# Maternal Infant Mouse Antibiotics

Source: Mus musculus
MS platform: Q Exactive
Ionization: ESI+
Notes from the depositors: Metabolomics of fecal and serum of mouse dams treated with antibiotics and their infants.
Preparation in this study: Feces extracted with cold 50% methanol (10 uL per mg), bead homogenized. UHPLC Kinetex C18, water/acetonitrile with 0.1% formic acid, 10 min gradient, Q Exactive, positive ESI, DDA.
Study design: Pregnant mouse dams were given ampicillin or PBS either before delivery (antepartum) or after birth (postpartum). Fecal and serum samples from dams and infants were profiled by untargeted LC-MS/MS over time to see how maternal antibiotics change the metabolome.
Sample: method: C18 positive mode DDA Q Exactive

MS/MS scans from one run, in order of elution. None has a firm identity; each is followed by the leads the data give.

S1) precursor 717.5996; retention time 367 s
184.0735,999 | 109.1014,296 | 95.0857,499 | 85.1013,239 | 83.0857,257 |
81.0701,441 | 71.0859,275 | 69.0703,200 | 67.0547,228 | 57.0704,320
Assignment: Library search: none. Formula: undetermined. Low-mass fragments fit 109.1014 C8H13+, 95.0857 C7H11+, 85.1013 C6H13+, 83.0857 C6H11+, 81.0701 C6H9+, 71.0859 C5H11+, 69.0703 C5H9+, 67.0547 C5H7+, 57.0704 C4H9+.

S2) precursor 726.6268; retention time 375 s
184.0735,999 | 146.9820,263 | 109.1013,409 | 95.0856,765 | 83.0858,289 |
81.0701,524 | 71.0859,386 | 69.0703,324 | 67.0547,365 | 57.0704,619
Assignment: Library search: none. Formula: undetermined. Low-mass fragments fit 109.1013 C8H13+, 95.0856 C7H11+, 83.0858 C6H11+, 81.0701 C6H9+, 71.0859 C5H11+, 69.0703 C5H9+, 67.0547 C5H7+, 57.0704 C4H9+.

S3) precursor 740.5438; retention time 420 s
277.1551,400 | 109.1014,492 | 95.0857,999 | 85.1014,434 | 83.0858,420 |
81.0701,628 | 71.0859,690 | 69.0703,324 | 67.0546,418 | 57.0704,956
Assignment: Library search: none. Formula: undetermined. Low-mass fragments fit 109.1014 C8H13+, 95.0857 C7H11+, 85.1014 C6H13+, 83.0858 C6H11+, 81.0701 C6H9+, 71.0859 C5H11+, 69.0703 C5H9+, 67.0546 C5H7+, 57.0704 C4H9+.

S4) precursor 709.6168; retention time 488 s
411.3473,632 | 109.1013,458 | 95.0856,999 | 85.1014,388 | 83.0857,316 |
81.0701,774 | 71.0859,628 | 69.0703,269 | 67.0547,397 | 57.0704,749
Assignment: Ion formula probably C43H82NO6+.

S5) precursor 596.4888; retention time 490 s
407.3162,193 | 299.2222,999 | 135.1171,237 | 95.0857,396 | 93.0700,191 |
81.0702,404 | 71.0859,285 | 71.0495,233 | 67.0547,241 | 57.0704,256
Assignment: Ion formula probably C35H66NO6+.
Fragment ions: 57.0704 C4H9+; 67.0547 C5H7+; 71.0495 C4H7O+; 71.0859 C5H11+; 81.0702 C6H9+; 93.0700 C7H9+; 95.0857 C7H11+; 135.1171 C10H15+; 299.2222 C17H31O4+; 407.3162 C25H43O4+ (loss of C10H23NO2)

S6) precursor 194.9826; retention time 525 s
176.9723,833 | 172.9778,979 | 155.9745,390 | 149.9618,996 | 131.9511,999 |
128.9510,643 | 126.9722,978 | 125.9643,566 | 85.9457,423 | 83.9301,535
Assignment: Reads as inorganic or metal-containing ion.

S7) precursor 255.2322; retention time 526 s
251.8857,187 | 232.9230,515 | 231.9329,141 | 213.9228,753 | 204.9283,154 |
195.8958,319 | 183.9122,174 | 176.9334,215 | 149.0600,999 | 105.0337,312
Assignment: Ion formula probably C16H31O2+. Much of the strong signal is not assigned to this ion.
